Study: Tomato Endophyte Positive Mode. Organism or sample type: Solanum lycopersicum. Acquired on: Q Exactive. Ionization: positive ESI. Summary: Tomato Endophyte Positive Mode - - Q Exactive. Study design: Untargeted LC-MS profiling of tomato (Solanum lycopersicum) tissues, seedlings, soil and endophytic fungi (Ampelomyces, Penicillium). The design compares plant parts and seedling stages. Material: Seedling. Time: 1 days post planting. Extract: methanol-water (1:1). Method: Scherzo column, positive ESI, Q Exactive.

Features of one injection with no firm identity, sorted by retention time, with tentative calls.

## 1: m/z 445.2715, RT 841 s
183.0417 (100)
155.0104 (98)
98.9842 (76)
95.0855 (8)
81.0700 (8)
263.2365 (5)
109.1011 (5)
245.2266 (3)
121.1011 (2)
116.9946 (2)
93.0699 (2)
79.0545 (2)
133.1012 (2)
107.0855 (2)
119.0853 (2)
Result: Candidate ion formulas, none certain: C23H42O6P+ (score 0.59, explains 97%). Top candidate: [M+H]+ of C23H41O6P. If C23H42O6P+: main product ions: 263.2365 C18H31O+, 183.0417 C5H12O5P+, 155.0104 C3H8O5P+, 109.1011 C8H13+, 98.9842 H4O4P+, 95.0855 C7H11+, 81.0700 C6H9+. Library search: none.

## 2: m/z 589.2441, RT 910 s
589.2446 (100) <precursor>
529.2239 (19) <C33H29N4O3+ loss of C2H4O2>
485.2338 (18)
442.2140 (2)
340.8632 (2)
96.0286 (2) <CH6NO4+>
166.9302 (2)
Result: Ion formula probably C35H33N4O5+.
Candidates for C35H32N4O5 [M+H]+, with the chance of each: 0.26 C=CC1=C(C)c2cc3[nH]c(c(C=CC(=O)O)c3C)c3c4nc(cc5[nH]c(cc1n2)c(C)c5CC)C(C)=C4C(=O)C3C(=O)OC; 0.74 other

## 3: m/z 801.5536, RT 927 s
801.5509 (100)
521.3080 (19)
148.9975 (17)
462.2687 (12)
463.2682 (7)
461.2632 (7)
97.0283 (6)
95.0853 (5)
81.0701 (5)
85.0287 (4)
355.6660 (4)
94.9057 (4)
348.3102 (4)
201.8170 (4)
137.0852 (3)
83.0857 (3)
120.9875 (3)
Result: By mass alone: 97.0283 C5H5O2+, 95.0853 C7H11+, 85.0287 C4H5O2+, 83.0857 C6H11+, 81.0701 C6H9+. No formula scored well. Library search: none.
